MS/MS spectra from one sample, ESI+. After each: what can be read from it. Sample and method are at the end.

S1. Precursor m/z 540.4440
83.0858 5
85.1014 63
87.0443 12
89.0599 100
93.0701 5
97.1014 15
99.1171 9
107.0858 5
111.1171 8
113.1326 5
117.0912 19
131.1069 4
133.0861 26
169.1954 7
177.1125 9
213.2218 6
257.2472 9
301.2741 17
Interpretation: By mass alone: 169.1954 C12H25+, 133.0861 C6H13O3+, 117.0912 C6H13O2+, 113.1326 C8H17+, 111.1171 C8H15+, 99.1171 C7H15+, 97.1014 C7H13+, 93.0701 C7H9+, 89.0599 C4H9O2+, 87.0443 C4H7O2+, 85.1014 C6H13+, 83.0858 C6H11+. No formula scored well. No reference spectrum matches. Observed at 7.1 min.

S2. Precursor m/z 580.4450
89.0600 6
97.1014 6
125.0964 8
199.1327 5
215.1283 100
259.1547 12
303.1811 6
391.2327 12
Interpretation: By mass alone: 97.1014 C7H13+, 89.0600 C4H9O2+. Formula candidates: C30H62NO9+ (score 0.09, explains 89%). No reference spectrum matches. Observed at 7.1 min.

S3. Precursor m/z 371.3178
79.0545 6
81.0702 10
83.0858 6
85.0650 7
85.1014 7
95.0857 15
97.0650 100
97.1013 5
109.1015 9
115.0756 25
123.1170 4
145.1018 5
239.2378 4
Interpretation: Best ion formula, uncertain: C22H43O4+. Another ion of the same compound would help confirm this. Estimated probability 0.80. Observed at 7.1 min.
Annotated peaks: 239.2378 C16H31O+; 145.1018 C11H13+; 123.1170 C9H15+; 115.0756 C6H11O2+; 109.1015 C8H13+; 97.1013 C7H13+; 97.0650 C6H9O+; 95.0857 C7H11+; 85.1014 C6H13+; 85.0650 C5H9O+; 83.0858 C6H11+; 81.0702 C6H9+; 79.0545 C6H7+

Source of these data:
Organism listed for the study: Homo sapiens
MS platform: Q Exactive
Study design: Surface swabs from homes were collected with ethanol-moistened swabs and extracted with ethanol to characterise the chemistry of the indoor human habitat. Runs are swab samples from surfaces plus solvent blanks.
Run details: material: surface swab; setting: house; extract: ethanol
Study: Homechem LCMS data
Keywords: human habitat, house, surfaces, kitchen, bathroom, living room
